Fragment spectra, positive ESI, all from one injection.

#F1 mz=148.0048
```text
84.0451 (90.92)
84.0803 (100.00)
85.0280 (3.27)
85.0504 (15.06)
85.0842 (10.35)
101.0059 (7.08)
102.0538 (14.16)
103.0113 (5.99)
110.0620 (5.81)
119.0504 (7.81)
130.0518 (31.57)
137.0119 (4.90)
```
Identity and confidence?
Not annotated. It comes off at 0.4 min.

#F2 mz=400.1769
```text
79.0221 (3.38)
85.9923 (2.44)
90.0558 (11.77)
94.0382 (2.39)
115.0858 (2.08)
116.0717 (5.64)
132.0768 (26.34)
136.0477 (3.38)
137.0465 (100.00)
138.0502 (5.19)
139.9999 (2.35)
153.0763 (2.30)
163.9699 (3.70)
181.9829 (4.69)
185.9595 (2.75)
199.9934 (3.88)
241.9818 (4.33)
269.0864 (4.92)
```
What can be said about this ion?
Low-mass fragments fit 116.0717 C5H10NO2+, 90.0558 C3H8NO2+. It comes off at 0.6 min.

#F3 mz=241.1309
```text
79.0214 (2.89)
84.9594 (2.83)
95.0608 (2.38)
96.0667 (2.89)
103.0549 (13.93) <C8H7+ loss of C2H10N4O3>
105.0419 (2.50)
107.0481 (3.26)
109.0765 (4.70) <C6H9N2+ loss of C4H8N2O3>
120.0809 (100.00) <C8H10N+ loss of C2H7N3O3>
166.0873 (8.14) <C9H12NO2+ loss of CH5N3O>
```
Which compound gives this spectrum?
Tentatively Anserine, Cn1cncc1CC(NC(=O)CCN)C(=O)O (C10H16N4O3, [M+H]+). This scan alone may not settle the call. It comes off at 0.6 min.
Ranked candidates for C10H16N4O3 [M+H]+: 67% Anserine, Cn1cncc1CC(NC(=O)CCN)C(=O)O; 5% CC(N)C(=O)NC(Cc1cncn1C)C(=O)O; 28% something else

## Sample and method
Source: Mus musculus
Instrument: maXis
Material: footpad tissue
Project: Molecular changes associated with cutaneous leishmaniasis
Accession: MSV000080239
